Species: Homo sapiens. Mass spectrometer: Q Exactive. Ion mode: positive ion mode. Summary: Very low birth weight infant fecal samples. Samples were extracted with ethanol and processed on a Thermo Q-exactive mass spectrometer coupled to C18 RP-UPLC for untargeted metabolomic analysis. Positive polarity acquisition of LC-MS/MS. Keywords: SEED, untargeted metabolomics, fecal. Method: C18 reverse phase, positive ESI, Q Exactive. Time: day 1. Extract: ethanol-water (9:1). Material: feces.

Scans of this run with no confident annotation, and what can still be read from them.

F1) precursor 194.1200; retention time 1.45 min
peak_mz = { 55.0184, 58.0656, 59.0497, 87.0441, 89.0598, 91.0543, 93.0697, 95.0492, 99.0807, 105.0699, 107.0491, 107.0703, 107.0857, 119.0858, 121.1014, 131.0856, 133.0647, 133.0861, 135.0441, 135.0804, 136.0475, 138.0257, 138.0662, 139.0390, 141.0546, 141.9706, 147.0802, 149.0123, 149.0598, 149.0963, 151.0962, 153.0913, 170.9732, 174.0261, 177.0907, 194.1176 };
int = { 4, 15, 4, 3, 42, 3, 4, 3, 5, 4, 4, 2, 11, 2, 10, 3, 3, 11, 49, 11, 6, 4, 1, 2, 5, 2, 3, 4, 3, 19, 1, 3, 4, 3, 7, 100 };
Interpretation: C11H16NO2+; most likely C11H15NO2 as [M+H]+. No structure assigned. Confidence 0.84.

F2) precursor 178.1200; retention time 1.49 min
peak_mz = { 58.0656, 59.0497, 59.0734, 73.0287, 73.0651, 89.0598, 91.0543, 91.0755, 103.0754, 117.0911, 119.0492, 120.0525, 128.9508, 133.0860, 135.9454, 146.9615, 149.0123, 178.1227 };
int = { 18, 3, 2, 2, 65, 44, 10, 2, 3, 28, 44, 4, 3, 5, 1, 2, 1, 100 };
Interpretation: C11H16NO+; most likely C11H15NO as [M+H]+. No structure assigned. Confidence 0.87.

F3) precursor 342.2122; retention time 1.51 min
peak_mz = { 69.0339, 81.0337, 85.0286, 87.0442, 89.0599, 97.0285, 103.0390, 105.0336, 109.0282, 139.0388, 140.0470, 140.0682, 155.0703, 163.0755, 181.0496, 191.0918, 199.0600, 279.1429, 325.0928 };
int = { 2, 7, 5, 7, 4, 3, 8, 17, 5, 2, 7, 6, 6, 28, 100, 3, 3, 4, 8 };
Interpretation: Tentative composition C14H32NO8+. Confidence 0.67.

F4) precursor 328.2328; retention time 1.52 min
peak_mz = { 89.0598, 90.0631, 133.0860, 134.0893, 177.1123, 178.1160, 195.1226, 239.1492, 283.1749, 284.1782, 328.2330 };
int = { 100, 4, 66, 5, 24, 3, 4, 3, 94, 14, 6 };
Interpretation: Neutral losses: C2H7N to 283.1749. [M+NH4]+ of C14H30O7; best candidate, uncertain: CCOCCOCCOCCOCCOCCOCCO. Class: Organooxygen compounds. Confidence 0.63.
Possible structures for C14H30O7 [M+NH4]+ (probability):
- CCOCCOCCOCCOCCOCCOCCO 0.63
- none of these 0.37

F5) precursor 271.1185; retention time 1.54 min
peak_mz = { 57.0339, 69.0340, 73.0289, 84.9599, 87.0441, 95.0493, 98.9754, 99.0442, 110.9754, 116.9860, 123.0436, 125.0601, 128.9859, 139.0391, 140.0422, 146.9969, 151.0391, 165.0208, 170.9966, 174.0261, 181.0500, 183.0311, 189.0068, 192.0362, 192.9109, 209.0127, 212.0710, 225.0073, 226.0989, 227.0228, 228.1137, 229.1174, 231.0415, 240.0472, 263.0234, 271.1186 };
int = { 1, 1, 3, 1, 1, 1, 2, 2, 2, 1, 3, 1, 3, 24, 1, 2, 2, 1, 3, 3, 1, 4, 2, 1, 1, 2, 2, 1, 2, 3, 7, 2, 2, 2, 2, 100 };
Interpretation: C13H19O6+; most likely C13H18O6 as [M+H]+. No structure assigned. This scan alone may not settle the call. Confidence 0.74.
Possible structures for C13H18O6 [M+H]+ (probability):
- COC(=O)C1=COC(C)C(C=O)C1CC1OCCO1 0.22
- none of these 0.78

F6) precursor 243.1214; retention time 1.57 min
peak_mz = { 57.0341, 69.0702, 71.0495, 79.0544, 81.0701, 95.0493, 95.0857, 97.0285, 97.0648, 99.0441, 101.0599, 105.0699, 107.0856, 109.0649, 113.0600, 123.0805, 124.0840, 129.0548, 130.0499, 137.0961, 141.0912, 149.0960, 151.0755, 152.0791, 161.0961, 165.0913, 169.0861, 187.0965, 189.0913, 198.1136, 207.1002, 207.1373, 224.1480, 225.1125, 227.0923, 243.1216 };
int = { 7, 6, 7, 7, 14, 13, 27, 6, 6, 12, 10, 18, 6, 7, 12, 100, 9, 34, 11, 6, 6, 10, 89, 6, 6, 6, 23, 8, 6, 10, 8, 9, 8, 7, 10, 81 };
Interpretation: Tentative composition C12H19O5+. This scan alone may not settle the call. Confidence 0.67.

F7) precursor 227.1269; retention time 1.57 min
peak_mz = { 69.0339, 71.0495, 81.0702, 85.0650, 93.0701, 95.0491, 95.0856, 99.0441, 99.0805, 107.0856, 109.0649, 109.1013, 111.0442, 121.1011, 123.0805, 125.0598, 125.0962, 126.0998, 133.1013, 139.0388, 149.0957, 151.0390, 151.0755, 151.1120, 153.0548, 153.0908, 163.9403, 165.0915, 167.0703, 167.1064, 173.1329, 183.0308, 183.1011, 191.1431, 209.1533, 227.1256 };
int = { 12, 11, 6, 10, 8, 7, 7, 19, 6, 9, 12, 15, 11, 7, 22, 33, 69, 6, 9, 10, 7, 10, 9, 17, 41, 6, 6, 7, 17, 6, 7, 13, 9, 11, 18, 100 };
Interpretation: Neutral losses: C5H8O4 to 95.0856. Small ions: 109.1013 C8H13+, 71.0495 C4H7O+, 69.0339 C4H5O+. Candidate ion formulas, none certain: C12H19O4+ (83% of fragment height). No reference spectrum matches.

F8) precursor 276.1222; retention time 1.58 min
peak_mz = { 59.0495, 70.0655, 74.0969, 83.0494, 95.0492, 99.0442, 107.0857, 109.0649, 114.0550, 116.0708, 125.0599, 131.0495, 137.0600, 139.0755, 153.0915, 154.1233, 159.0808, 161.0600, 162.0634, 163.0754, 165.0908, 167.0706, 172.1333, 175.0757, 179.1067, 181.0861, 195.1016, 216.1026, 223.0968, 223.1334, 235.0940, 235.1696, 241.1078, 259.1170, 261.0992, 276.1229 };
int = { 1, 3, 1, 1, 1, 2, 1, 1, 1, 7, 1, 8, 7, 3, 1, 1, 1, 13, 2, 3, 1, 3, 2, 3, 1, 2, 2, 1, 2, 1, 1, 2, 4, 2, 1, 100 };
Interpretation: C15H18NO4+; most likely C15H17NO4 as [M+H]+. No structure assigned. Confidence 0.83.
Possible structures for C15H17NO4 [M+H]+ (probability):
- COc1cc(C=CC=[N+]2CCCC2C(=O)[O-])ccc1O 0.51
- none of these 0.49

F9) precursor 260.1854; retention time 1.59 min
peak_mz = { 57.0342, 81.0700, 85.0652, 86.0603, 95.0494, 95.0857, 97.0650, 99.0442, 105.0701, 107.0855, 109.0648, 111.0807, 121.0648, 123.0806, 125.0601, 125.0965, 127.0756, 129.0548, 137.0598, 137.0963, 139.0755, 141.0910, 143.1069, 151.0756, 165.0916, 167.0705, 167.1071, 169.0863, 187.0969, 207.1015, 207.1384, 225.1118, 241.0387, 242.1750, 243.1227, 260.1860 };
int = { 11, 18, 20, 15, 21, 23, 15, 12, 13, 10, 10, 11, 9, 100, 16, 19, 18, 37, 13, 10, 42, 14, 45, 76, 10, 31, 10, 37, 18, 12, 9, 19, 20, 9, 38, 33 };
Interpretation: Tentative composition C13H26NO4+. Confidence 0.59.

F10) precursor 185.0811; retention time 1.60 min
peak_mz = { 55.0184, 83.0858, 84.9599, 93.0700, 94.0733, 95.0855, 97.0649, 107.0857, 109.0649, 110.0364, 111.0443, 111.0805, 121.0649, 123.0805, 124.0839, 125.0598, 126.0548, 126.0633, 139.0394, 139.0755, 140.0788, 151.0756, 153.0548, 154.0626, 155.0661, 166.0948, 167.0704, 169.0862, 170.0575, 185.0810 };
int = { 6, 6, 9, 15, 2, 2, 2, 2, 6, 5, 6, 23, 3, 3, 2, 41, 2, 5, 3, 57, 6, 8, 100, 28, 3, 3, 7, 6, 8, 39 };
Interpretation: Neutral losses: CH4O to 153.0548, CH2O2 to 139.0755, C2H4O2 to 125.0598, C2H2O3 to 111.0805. The ion is C9H13O4+. This scan alone may not settle the call. Confidence 0.97.

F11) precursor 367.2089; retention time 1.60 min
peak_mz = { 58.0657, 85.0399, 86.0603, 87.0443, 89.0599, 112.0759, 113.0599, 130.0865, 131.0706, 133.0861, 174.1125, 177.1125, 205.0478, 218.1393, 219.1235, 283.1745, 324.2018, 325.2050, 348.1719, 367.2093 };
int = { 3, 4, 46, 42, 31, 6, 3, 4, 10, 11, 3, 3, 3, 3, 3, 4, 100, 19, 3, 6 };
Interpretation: Neutral losses: HNCO to 324.2018. Small ions: 89.0599 C4H9O2+, 87.0443 C4H7O2+, 86.0603 C4H8NO+. Formula: undetermined. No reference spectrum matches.

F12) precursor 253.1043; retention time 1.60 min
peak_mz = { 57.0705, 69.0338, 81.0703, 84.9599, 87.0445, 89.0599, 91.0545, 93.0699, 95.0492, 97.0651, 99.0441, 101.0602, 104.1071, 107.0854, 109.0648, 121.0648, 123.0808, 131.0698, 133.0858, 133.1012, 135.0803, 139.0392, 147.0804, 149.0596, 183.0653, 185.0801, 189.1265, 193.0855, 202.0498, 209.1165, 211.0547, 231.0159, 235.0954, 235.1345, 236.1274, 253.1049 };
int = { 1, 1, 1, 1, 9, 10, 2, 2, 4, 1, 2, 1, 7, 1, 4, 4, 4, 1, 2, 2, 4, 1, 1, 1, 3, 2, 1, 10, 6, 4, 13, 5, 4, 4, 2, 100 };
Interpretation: Tentative composition C11H18NaO5+. This scan alone may not settle the call. Confidence 0.81.

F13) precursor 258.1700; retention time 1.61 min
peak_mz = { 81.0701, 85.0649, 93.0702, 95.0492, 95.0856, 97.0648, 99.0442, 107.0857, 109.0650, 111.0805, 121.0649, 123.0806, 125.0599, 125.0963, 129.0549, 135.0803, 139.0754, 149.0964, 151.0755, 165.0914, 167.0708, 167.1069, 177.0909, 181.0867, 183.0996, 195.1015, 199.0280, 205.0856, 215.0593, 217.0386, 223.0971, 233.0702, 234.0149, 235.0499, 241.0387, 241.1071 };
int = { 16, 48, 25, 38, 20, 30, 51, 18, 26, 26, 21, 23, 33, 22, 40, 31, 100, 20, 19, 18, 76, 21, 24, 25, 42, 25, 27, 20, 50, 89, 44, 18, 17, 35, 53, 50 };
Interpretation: Neutral losses: C3H9NO2 to 167.1069. C13H24NO4+; most likely C13H20O4 as [M+NH4]+. No structure assigned. Confidence 0.84.

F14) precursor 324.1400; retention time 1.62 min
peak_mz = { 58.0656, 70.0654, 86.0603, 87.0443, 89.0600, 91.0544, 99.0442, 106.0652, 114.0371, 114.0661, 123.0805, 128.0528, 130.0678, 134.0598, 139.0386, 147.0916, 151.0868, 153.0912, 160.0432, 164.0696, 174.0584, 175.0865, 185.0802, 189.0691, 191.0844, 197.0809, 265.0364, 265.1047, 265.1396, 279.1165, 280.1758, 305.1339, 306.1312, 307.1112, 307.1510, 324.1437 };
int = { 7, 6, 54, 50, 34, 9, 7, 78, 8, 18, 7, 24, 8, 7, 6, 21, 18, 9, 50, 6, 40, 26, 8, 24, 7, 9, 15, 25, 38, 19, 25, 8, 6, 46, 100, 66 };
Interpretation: Small ions: 106.0652 C7H8N+, 87.0443 C4H7O2+, 86.0603 C4H8NO+. Formula: undetermined. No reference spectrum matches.

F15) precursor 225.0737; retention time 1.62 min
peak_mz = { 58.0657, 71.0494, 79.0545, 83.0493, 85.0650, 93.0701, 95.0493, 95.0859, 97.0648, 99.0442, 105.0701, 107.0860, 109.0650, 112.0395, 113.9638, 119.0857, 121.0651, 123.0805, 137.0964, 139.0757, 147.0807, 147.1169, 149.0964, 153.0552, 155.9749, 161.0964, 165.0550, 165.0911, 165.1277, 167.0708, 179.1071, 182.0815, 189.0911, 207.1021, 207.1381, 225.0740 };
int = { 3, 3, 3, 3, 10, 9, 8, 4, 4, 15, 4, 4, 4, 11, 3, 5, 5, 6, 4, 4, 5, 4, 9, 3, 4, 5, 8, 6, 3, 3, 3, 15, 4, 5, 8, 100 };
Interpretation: C9H14NaO5+; most likely C9H14O5 as [M+Na]+. No structure assigned. Confidence 0.75.

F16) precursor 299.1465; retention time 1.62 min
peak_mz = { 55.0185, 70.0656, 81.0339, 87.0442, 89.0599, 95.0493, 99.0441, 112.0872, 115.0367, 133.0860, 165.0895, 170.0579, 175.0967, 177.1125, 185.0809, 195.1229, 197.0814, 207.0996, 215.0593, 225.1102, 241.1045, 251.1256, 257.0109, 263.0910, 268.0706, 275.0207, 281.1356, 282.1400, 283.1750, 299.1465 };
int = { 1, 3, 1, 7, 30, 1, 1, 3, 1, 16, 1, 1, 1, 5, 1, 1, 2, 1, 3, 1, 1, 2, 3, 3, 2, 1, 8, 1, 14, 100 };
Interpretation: Neutral losses: H2O to 281.1356. Small ions: 89.0599 C4H9O2+, 87.0442 C4H7O2+, 70.0656 C4H8N+. Formula: undetermined. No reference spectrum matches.
